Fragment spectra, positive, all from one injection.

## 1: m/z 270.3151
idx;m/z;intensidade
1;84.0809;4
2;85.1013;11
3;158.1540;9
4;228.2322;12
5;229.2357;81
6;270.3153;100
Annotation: The ion is C18H40N+. RT = 5.6 min

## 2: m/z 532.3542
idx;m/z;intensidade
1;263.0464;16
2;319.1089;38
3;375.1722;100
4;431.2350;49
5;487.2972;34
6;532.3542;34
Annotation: Tentative formulas, best first: C31H51NO4P+ (score 0.20, explains 86%). Neutral losses: C2H7N to 487.2972. RT = 5.7 min

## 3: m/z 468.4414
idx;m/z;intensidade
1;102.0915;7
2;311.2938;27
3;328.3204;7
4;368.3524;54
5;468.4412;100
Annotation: Likely CCCCCCCCCCCCCCCCCC(=O)OCCN1C(C)(C)CC(O)CC1(C)C or a close isomer (C29H57NO3, [M+H]+). Class: Fatty Acyls. (p = 0.71). RT = 5.8 min.
Peak assignments: 102.0915: C5H12NO+ | 311.2938: C20H39O2+ | 328.3204: C20H42NO2+ | 368.3524: C23H46NO2+ | 468.4412: precursor
Possible structures for C29H57NO3 [M+H]+ (probability): 0.71 CCCCCCCCCCCCCCCCCC(=O)OCCN1C(C)(C)CC(O)CC1(C)C | 0.29 other

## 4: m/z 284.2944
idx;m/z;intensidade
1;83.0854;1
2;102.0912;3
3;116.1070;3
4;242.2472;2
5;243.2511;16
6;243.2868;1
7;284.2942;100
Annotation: C18H38NO+; most likely C18H37NO as [M+H]+. No structure assigned. RT = 5.8 min

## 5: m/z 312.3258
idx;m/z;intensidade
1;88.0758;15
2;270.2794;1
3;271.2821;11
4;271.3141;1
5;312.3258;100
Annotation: C20H42NO+; most likely C20H41NO as [M+H]+. No structure assigned. (p = 0.74). RT = 5.9 min.
Peak assignments: 88.0758: C4H10NO+ | 270.2794: C17H36NO+ (C3H6 lost) | 312.3258: precursor
Possible structures for C20H41NO [M+H]+ (probability): 0.09 N-hexadecylbutanamide, CCCCCCCCCCCCCCCCNC(=O)CCC | 0.05 N-octyldodecanamide, CCCCCCCCCCCC(=O)NCCCCCCCC | 0.04 N-decyldecanamide, CCCCCCCCCCNC(=O)CCCCCCCCC | 0.82 other

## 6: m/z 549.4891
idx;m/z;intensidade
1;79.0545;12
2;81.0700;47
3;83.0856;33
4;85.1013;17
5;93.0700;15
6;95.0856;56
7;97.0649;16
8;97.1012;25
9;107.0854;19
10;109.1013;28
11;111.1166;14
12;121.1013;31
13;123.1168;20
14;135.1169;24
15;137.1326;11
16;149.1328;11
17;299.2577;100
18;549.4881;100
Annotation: C35H65O4+; most likely C35H66O5 as [M+H-H2O]+. No structure assigned. Class: Glycerolipids. (p = 0.88). RT = 7.7 min.
Peak assignments: 79.0545: C6H7+ | 81.0700: C6H9+ | 83.0856: C6H11+ | 85.1013: C6H13+ | 93.0700: C7H9+ | 95.0856: C7H11+ | 97.0649: C6H9O+ | 97.1012: C7H13+ | 107.0854: C8H11+ | 109.1013: C8H13+ | 111.1166: C8H15+ | 121.1013: C9H13+ | 123.1168: C9H15+ | 135.1169: C10H15+ | 137.1326: C10H17+ | 149.1328: C11H17+ | 299.2577: C18H35O3+ | 549.4881: precursor

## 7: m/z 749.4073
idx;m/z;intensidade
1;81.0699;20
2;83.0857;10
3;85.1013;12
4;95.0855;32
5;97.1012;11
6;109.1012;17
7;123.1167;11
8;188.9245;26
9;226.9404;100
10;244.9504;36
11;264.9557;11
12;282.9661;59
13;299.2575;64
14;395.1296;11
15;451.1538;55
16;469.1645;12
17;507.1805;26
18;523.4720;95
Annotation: By mass alone: 123.1167 C9H15+, 109.1012 C8H13+, 97.1012 C7H13+, 95.0855 C7H11+, 85.1013 C6H13+, 83.0857 C6H11+, 81.0699 C6H9+. RT = 7.7 min

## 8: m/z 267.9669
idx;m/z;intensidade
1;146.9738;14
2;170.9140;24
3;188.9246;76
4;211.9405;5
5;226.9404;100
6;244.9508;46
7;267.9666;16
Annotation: Likely inorganic or metal-containing ion. (p = 0.80). RT = 7.7 min

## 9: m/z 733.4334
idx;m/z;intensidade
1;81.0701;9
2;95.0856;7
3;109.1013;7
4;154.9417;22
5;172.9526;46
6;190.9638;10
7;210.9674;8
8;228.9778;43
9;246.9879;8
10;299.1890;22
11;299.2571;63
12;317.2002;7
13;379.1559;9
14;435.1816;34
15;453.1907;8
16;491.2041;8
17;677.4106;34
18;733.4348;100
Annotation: By mass alone: 109.1013 C8H13+, 95.0856 C7H11+, 81.0701 C6H9+. RT = 7.8 min

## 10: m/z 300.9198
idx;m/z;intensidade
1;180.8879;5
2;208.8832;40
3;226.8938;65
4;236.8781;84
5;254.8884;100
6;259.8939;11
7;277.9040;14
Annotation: Likely inorganic or metal-containing ion. (p = 0.80). RT = 7.8 min

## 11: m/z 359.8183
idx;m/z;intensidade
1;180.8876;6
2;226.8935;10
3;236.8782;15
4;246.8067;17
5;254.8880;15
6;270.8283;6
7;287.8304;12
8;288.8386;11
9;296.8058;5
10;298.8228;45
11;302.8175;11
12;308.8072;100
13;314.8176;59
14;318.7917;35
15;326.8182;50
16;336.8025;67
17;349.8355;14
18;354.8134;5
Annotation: Likely inorganic or metal-containing ion. (p = 0.80). RT = 7.8 min

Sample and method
Sample origin: Bacillus subtilis
Mass spectrometer: Q-Exactive
Sample: genotype: surfactin (srf) knockout
Data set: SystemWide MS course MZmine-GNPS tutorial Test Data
Keywords: Metabolomics, MZmine, GNPS, test data
